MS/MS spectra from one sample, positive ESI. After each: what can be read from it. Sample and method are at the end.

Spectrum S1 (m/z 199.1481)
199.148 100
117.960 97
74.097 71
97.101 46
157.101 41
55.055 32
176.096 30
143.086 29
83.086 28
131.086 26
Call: Composition C15H19+; not identified further. This scan alone may not settle the call. Retention time: 6.5 min.

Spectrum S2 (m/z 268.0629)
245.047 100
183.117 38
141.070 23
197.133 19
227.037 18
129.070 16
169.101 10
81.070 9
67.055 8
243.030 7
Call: Fragments with one fitting formula: 141.070 C11H9+, 129.070 C10H9+, 81.070 C6H9+, 67.055 C5H7+. Formula: undetermined. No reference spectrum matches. Retention time: 6.6 min.

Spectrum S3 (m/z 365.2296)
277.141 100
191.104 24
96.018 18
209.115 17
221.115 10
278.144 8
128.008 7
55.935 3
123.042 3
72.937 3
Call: Tentatively the lipid FA 18:2;O3 methyl ester (C19H34O5, [M+Na]+). This scan alone may not settle the call. Retention time: 6.6 min.
Assigned peaks: 277.141: C14H22NaO4+ (C5H12O lost) | 221.115: C11H18NaO3+ (C8H16O2 lost) | 209.115: C10H18NaO3+ (C9H16O2 lost) | 191.104: C10H16NaO2+ (C9H18O3 lost)

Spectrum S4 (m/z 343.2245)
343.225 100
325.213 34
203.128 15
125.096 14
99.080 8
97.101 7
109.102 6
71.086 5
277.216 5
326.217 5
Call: Ion formula probably C20H32NaO3+. This scan alone may not settle the call. Retention time: 6.6 min.
Structure candidates for C20H32O3 [M+Na]+, most likely first: C=CC(C)(O)CCC1C(=C)CCC2C(C)(C(=O)O)CCCC12C, p=16% | not listed, p=84%
Assigned peaks: 343.225: precursor | 325.213: C20H30NaO2+ (H2O lost) | 277.216: C18H29O2+ (C2H3NaO lost) | 125.096: C8H13O+ | 109.102: C8H13+ | 99.080: C6H11O+ | 97.101: C7H13+ | 71.086: C5H11+

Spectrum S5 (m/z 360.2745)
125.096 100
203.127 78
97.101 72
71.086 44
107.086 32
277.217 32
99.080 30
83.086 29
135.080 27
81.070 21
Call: Likely formula C19H34O5 ([M+NH4]+, ion C19H38NO5+). Retention time: 6.6 min.
Structure candidates for C19H34O5 [M+NH4]+, most likely first: 10-nonanoyloxy-10-oxodecanoic acid, CCCCCCCCC(=O)OC(=O)CCCCCCCCC(=O)O, p=8% | 9-decanoyloxy-9-oxononanoic acid, CCCCCCCCCC(=O)OC(=O)CCCCCCCC(=O)O, p=4% | not listed, p=88%
Assigned peaks: 277.217: C18H29O2+ (CH9NO3 lost) | 203.127: C10H19O4+ (C9H19NO lost) | 135.080: C9H11O+ | 125.096: C8H13O+ | 107.086: C8H11+ | 99.080: C6H11O+ | 97.101: C7H13+ | 83.086: C6H11+ | 81.070: C6H9+ | 71.086: C5H11+

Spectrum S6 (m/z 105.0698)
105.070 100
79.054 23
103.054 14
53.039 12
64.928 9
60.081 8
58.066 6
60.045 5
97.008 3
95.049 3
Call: Composition C8H9+; not identified further. Retention time: 6.6 min.

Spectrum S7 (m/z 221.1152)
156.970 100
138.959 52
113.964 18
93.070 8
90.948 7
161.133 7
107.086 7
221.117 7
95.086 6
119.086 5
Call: Reads as inorganic or metal-containing ion. This scan alone may not settle the call. Retention time: 6.7 min.

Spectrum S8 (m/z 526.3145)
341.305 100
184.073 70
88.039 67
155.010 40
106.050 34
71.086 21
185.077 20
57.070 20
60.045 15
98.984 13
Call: Tentatively the lipid LPS 18:0 (C24H48NO9P, [M+H]+). Retention time: 6.7 min.
Assigned peaks: 341.305: C21H41O3+ (C3H8NO6P lost) | 184.073: C5H15NO4P+ | 155.010: C3H8O5P+ | 106.050: C3H8NO3+ | 98.984: H4O4P+ | 88.039: C3H6NO2+ | 71.086: C5H11+ | 60.045: C2H6NO+ | 57.070: C4H9+

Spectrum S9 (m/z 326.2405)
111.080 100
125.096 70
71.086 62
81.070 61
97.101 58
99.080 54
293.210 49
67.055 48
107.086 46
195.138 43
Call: Fragments with one fitting formula: 125.096 C8H13O+, 111.080 C7H11O+, 107.086 C8H11+, 99.080 C6H11O+, 97.101 C7H13+, 81.070 C6H9+, 71.086 C5H11+, 67.055 C5H7+. Formula: undetermined. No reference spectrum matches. Retention time: 6.7 min.

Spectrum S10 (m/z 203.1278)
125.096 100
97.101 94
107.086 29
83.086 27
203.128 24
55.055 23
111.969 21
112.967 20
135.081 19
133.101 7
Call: Tentatively COC(=O)CCCCCCCC(=O)O (C10H18O4, [M+H]+). Retention time: 6.7 min.
Structure candidates for C10H18O4 [M+H]+, most likely first: COC(=O)CCCCCCCC(=O)O, p=57% | Sebacic acid, O=C(O)CCCCCCCCC(=O)O, p=16% | not listed, p=27%
Assigned peaks: 203.128: precursor | 135.081: C9H11O+ (CH8O3 lost) | 125.096: C8H13O+ (C2H6O3 lost) | 107.086: C8H11+ (C2H8O4 lost) | 97.101: C7H13+ (C3H6O4 lost) | 83.086: C6H11+ (C4H8O4 lost) | 55.055: C4H7+ (C6H12O4 lost)

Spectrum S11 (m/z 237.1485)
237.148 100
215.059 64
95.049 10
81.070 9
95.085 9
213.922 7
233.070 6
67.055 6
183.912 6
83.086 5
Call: Composition C14H21O3+; not identified further. This scan alone may not settle the call. Retention time: 6.7 min.

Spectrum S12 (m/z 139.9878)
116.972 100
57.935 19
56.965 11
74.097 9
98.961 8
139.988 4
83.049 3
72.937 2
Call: Reads as inorganic or metal-containing ion. This scan alone may not settle the call. Retention time: 6.7 min.

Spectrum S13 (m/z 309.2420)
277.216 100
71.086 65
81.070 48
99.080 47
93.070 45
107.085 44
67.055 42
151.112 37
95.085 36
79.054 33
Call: Tentatively the lipid FA 18:3;O methyl ester (C19H32O3, [M+H]+). Retention time: 6.7 min.
Assigned peaks: 277.216: C18H29O2+ (CH4O lost) | 151.112: C10H15O+ (C9H18O2 lost) | 107.085: C8H11+ | 99.080: C6H11O+ | 95.085: C7H11+ | 93.070: C7H9+ | 81.070: C6H9+ | 79.054: C6H7+ | 71.086: C5H11+ | 67.055: C5H7+

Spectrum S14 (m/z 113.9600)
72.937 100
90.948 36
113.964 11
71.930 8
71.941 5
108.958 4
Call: Reads as inorganic or metal-containing ion. Retention time: 6.8 min.

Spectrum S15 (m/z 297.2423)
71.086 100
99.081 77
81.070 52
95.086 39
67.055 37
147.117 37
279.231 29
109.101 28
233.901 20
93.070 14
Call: Tentatively the lipid FA 18:2;O (C18H32O3, [M+H]+). Retention time: 6.8 min.
Assigned peaks: 279.231: C18H31O2+ (H2O lost) | 147.117: C11H15+ (C7H18O3 lost) | 109.101: C8H13+ (C10H20O3 lost) | 99.081: C6H11O+ (C12H22O2 lost) | 95.086: C7H11+ | 93.070: C7H9+ | 81.070: C6H9+ | 71.086: C5H11+ | 67.055: C5H7+

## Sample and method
Source: Mus musculus
Mass spectrometer: Q Exactive
Preparation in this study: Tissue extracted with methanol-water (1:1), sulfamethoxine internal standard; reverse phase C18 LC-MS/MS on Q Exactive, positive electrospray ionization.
Extract: methanol-water (1:1)
Method: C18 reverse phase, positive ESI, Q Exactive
Sex: female
Material: uterus
Data set: ABX 3D Mouse Plates 17-21
